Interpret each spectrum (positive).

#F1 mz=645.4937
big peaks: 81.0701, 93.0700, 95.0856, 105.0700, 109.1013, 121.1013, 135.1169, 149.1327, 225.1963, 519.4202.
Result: Ion formula probably C36H69O9+. Another ion of the same compound would help confirm this. tR 8.4 min.
Peak assignments: 149.1327: C11H17+; 135.1169: C10H15+; 121.1013: C9H13+; 109.1013: C8H13+; 105.0700: C8H9+; 95.0856: C7H11+; 93.0700: C7H9+; 81.0701: C6H9+

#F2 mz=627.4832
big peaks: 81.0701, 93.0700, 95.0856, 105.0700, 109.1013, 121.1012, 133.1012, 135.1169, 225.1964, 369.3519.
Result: Likely formula C36H66O8 ([M+H]+, ion C36H67O8+). This scan alone may not settle the call. tR 8.4 min.
Peak assignments: 135.1169: C10H15+; 133.1012: C10H13+; 121.1012: C9H13+; 109.1013: C8H13+; 105.0700: C8H9+; 95.0856: C7H11+; 93.0700: C7H9+; 81.0701: C6H9+

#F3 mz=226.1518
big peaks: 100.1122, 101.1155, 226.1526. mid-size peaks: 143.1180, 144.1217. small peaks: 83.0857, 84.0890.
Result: Composition C13H21O3+; not identified further. What was isolated is the M+1 isotope of that ion. tR 8.4 min.

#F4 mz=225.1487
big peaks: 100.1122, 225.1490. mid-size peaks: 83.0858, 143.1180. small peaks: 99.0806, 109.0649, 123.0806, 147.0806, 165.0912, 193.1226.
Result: Likely formula C13H20O3 ([M+H]+, ion C13H21O3+). tR 8.5 min.

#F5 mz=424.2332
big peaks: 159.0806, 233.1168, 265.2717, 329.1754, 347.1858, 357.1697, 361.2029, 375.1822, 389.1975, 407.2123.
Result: Likely formula C22H30O7 ([M+NH4]+, ion C22H34NO7+). tR 8.5 min.
Peak assignments: 357.1697: C21H25O5+ (CH9NO2 lost); 347.1858: C20H27O5+ (C2H7NO2 lost); 329.1754: C20H25O4+ (C2H9NO3 lost); 233.1168: C14H17O3+; 159.0806: C11H11O+

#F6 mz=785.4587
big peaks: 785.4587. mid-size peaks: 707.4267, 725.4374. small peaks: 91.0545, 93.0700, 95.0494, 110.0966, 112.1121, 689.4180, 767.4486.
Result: Losses from the precursor: H2O to 767.4486, C2H4O2 to 725.4374. Low-mass fragments fit 112.1121 C7H14N+, 110.0966 C7H12N+, 95.0494 C6H7O+, 93.0700 C7H9+, 91.0545 C7H7+. tR 8.5 min.

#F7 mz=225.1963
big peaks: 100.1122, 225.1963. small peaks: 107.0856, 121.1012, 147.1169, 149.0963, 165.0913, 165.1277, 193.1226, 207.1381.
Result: [M+H]+ of C13H24N2O; best candidate, uncertain: Dicyclohexylurea, O=C(NC1CCCCC1)NC1CCCCC1. tR 8.5 min.
Peak assignments: 225.1963: C13H25N2O+ precursor; 165.1277: C11H17O+ (C2H8N2 lost); 147.1169: C11H15+ (C2H10N2O lost); 121.1012: C9H13+; 107.0856: C8H11+; 100.1122: C6H14N+
Ranked candidates for C13H24N2O [M+H]+: Dicyclohexylurea, O=C(NC1CCCCC1)NC1CCCCC1 (70%); other (30%)

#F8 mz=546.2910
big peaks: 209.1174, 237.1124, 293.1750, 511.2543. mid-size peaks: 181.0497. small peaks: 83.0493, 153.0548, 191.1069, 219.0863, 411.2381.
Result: Ion formula probably C26H44NO11+. tR 8.6 min.
Peak assignments: 511.2543: C26H39O10+ (H2O + NH3 lost); 411.2381: C22H35O7+; 293.1750: C17H25O4+; 237.1124: C13H17O4+; 219.0863: C9H15O6+; 209.1174: C12H17O3+; 191.1069: C12H15O2+; 181.0497: C9H9O4+; 153.0548: C8H9O3+; 83.0493: C5H7O+

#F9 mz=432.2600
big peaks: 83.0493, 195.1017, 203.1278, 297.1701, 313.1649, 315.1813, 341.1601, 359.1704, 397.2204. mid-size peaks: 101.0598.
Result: Likely formula C21H34O8 ([M+NH4]+, ion C21H38NO8+). tR 8.6 min.
Peak assignments: 359.1704: C17H27O8+ (C4H11N lost); 315.1813: C16H27O6+; 313.1649: C16H25O6+; 297.1701: C16H25O5+; 203.1278: C10H19O4+; 195.1017: C11H15O3+; 101.0598: C5H9O2+; 83.0493: C5H7O+

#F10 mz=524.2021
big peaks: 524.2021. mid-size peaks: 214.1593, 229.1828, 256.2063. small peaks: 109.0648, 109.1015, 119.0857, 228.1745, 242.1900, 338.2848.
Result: Low-mass fragments fit 119.0857 C9H11+, 109.1015 C8H13+, 109.0648 C7H9O+. tR 8.6 min.

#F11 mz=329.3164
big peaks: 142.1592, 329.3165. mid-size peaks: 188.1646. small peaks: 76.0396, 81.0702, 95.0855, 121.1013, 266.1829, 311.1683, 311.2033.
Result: Likely formula C19H40N2O2 ([M+H]+, ion C19H41N2O2+). tR 8.6 min.
Peak assignments: 329.3165: C19H41N2O2+ precursor; 188.1646: C10H22NO2+; 142.1592: C9H20N+; 121.1013: C9H13+; 95.0855: C7H11+; 81.0702: C6H9+; 76.0396: C2H6NO2+

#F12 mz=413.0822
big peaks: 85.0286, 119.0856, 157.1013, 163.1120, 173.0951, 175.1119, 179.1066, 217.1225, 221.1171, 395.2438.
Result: Low-mass fragments fit 163.1120 C11H15O+, 157.1013 C12H13+, 119.0856 C9H11+, 85.0286 C4H5O2+. Ranked ion formulas (unconfirmed): C16H17N2O11+ 0.10. tR 8.6 min.

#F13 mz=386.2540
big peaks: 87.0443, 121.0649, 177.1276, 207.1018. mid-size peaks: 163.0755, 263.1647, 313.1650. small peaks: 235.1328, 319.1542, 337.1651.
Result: [M+NH4]+ of C20H32O6, probably Cc1cc(CCC(=O)OCCOCCOCCO)cc(C(C)(C)C)c1O. Class: Benzene and substituted derivatives. tR 8.7 min.
Peak assignments: 313.1650: C16H25O6+ (*c1cc(CCC(=O)OCCOCCOCCO)cc(C)c1O); 207.1018: C12H15O3+; 177.1276: C12H17O+ (*Cc1cc(C)c(O)c(C(C)(C)C)c1); 163.0755: C10H11O2+; 121.0649: C8H9O+; 87.0443: C4H7O2+
Ranked candidates for C20H32O6 [M+NH4]+: Cc1cc(CCC(=O)OCCOCCOCCO)cc(C(C)(C)C)c1O (76%); other (24%)

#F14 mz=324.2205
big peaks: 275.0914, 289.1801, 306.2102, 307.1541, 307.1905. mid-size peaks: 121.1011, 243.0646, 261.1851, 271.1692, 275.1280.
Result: Composition C15H34NO4S+; not identified further. This scan alone may not settle the call. tR 8.7 min.

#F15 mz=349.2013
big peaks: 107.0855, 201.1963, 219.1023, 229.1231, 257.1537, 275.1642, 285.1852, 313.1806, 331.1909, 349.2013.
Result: Likely formula C20H28O5 ([M+H]+, ion C20H29O5+). tR 8.7 min.
Peak assignments: 349.2013: C20H29O5+ precursor; 331.1909: C20H27O4+ (H2O lost); 313.1806: C20H25O3+ (2 H2O lost); 285.1852: C19H25O2+ (CH2O2 + H2O lost); 275.1642: C17H23O3+ (C3H6O2 lost); 257.1537: C17H21O2+ (C3H8O3 lost); 229.1231: C15H17O2+; 219.1023: C13H15O3+; 107.0855: C8H11+

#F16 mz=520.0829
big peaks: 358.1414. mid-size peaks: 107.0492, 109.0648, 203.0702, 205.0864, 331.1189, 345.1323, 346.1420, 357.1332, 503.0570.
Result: Losses from the precursor: NH3 to 503.0570. Low-mass fragments fit 109.0648 C7H9O+, 107.0492 C7H7O+. tR 8.8 min.

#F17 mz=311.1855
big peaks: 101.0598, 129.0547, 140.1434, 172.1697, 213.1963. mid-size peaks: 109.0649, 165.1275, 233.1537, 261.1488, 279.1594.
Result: Ion formula probably C17H27O5+. This scan alone may not settle the call. tR 8.8 min.
Peak assignments: 279.1594: C16H23O4+ (CH4O lost); 261.1488: C16H21O3+ (CH6O2 lost); 233.1537: C15H21O2+ (C2H6O3 lost); 165.1275: C11H17O+; 129.0547: C6H9O3+; 109.0649: C7H9O+; 101.0598: C5H9O2+

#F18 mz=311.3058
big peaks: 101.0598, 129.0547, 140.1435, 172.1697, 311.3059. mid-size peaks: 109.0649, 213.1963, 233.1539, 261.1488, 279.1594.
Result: Likely formula C19H38N2O ([M+H]+, ion C19H39N2O+). This scan alone may not settle the call. tR 8.8 min.
Peak assignments: 311.3059: C19H39N2O+ precursor; 213.1963: C12H25N2O+ (C7H14 lost); 172.1697: C10H22NO+; 140.1435: C9H18N+; 109.0649: C7H9O+

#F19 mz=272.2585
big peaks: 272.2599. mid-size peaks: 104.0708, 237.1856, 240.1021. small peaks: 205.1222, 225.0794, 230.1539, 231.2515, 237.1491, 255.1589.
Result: Ion formula probably C16H34NO2+. tR 8.8 min.

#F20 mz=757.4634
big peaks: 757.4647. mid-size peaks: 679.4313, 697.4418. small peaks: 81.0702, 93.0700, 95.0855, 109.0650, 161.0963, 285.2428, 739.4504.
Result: Ion formula probably C42H65N2O10+. tR 8.9 min.
Peak assignments: 757.4647: C42H65N2O10+ precursor; 697.4418: C40H61N2O8+ (C2H4O2 lost); 679.4313: C40H59N2O7+ (C2H6O3 lost); 285.2428: C17H33O3+; 161.0963: C11H13O+; 109.0650: C7H9O+; 95.0855: C7H11+; 93.0700: C7H9+; 81.0702: C6H9+

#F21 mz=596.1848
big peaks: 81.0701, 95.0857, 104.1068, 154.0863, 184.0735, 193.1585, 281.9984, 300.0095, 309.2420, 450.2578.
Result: Low-mass fragments fit 154.0863 C8H12NO2+, 104.1068 C5H14NO+, 95.0857 C7H11+, 81.0701 C6H9+. tR 8.9 min.

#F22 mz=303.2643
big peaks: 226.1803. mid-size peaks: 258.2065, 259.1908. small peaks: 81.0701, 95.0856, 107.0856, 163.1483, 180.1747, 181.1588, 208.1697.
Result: Ion formula probably C16H35N2O3+. tR 9.0 min.
Peak assignments: 258.2065: C14H28NO3+ (C2H7N lost); 226.1803: C13H24NO2+ (C3H11NO lost); 208.1697: C13H22NO+ (C3H13NO2 lost); 163.1483: C12H19+; 107.0856: C8H11+; 95.0856: C7H11+; 81.0701: C6H9+

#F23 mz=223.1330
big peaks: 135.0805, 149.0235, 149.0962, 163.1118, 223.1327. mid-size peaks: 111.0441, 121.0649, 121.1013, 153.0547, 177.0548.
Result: Likely formula C13H18O3 ([M+H]+, ion C13H19O3+). tR 9.0 min.
Peak assignments: 223.1327: C13H19O3+ precursor; 163.1118: C11H15O+ (C2H4O2 lost); 153.0547: C8H9O3+ (C5H10 lost); 149.0962: C10H13O+ (C3H6O2 lost); 135.0805: C9H11O+ (C4H8O2 lost); 121.1013: C9H13+; 121.0649: C8H9O+; 111.0441: C6H7O2+

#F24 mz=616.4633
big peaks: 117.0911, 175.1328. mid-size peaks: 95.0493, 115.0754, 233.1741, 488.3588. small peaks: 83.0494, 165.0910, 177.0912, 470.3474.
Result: Likely PPG (10), CC(O)COC(C)COC(C)COC(C)COC(C)COC(C)COC(C)COC(C)COC(C)COC(C)CO or a close isomer (C30H62O11, [M+NH4]+). tR 9.0 min.
Peak assignments: 233.1741: C12H25O4+; 177.0912: C11H13O2+; 175.1328: C9H19O3+; 165.0910: C10H13O2+; 117.0911: C6H13O2+; 115.0754: C6H11O2+; 95.0493: C6H7O+; 83.0494: C5H7O+
Ranked candidates for C30H62O11 [M+NH4]+: PPG (10), CC(O)COC(C)COC(C)COC(C)COC(C)COC(C)COC(C)COC(C)COC(C)COC(C)CO (37%); other (63%)

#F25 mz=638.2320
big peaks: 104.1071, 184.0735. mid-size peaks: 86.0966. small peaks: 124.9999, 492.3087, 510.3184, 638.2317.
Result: Low-mass fragments fit 104.1071 C5H14NO+, 86.0966 C5H12N+. tR 9.0 min.

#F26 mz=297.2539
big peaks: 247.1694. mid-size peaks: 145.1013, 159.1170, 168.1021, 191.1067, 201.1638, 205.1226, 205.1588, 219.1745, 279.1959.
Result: Composition C17H33N2O2+; not identified further. This scan alone may not settle the call. Some main peaks are unassigned, so the spectrum may be mixed. tR 9.0 min.

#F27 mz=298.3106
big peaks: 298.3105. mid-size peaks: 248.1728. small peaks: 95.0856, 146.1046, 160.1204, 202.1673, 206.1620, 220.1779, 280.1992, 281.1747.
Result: Low-mass fragments fit 95.0856 C7H11+. tR 9.1 min.

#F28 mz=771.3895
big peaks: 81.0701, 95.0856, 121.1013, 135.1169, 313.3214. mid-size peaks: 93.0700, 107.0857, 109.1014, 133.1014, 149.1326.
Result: Low-mass fragments fit 149.1326 C11H17+, 135.1169 C10H15+, 133.1014 C10H13+, 121.1013 C9H13+, 109.1014 C8H13+, 107.0857 C8H11+, 95.0856 C7H11+, 93.0700 C7H9+, 81.0701 C6H9+. tR 9.1 min.

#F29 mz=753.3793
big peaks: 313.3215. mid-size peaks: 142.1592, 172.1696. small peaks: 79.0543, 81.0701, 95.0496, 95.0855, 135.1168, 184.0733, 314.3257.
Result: Low-mass fragments fit 172.1696 C10H22NO+, 142.1592 C9H20N+, 95.0855 C7H11+, 81.0701 C6H9+. tR 9.1 min.

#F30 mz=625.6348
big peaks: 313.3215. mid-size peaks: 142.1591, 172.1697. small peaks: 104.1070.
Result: Ion formula probably C38H81N4O2+. tR 9.1 min.
Peak assignments: 313.3215: C19H41N2O+; 172.1697: C10H22NO+; 142.1591: C9H20N+

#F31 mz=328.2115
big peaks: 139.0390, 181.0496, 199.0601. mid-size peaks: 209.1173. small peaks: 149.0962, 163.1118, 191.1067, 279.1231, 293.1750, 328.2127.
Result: Likely formula C17H26O5 ([M+NH4]+, ion C17H30NO5+). tR 9.1 min.
Peak assignments: 328.2127: C17H30NO5+ precursor; 293.1750: C17H25O4+ (H2O + NH3 lost); 209.1173: C12H17O3+; 199.0601: C9H11O5+; 149.0962: C10H13O+; 139.0390: C7H7O3+

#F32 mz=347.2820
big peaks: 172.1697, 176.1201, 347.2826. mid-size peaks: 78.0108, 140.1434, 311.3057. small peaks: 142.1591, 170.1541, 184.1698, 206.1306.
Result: Losses from the precursor: HCl to 311.3057. Low-mass fragments fit 172.1697 C10H22NO+, 142.1591 C9H20N+, 140.1434 C9H18N+. tR 9.1 min.

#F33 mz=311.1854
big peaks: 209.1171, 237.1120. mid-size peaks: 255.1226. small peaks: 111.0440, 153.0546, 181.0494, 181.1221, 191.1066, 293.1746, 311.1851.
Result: Ion formula probably C17H27O5+. tR 9.1 min.
Peak assignments: 311.1851: C17H27O5+ precursor; 293.1746: C17H25O4+ (H2O lost); 255.1226: C13H19O5+ (C4H8 lost); 237.1120: C13H17O4+ (C4H10O lost); 209.1171: C12H17O3+; 191.1066: C12H15O2+; 181.0494: C9H9O4+; 153.0546: C8H9O3+; 111.0440: C6H7O2+

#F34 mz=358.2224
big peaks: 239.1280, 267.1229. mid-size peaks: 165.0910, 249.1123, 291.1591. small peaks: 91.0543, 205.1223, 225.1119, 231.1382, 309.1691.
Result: Likely formula C18H28O6 ([M+NH4]+, ion C18H32NO6+). tR 9.1 min.
Peak assignments: 309.1691: C17H25O5+ (CH7NO lost); 291.1591: C17H23O4+ (CH9NO2 lost); 239.1280: C13H19O4+; 231.1382: C15H19O2+; 225.1119: C12H17O4+; 165.0910: C10H13O2+; 91.0543: C7H7+

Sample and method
Source given for the study: Ocean Environmental Samples
Acquired on: Q Exactive
Method: Q Exactive LC-MS
Dataset: 220420 PlumesBlooms EnvMetabOrbi
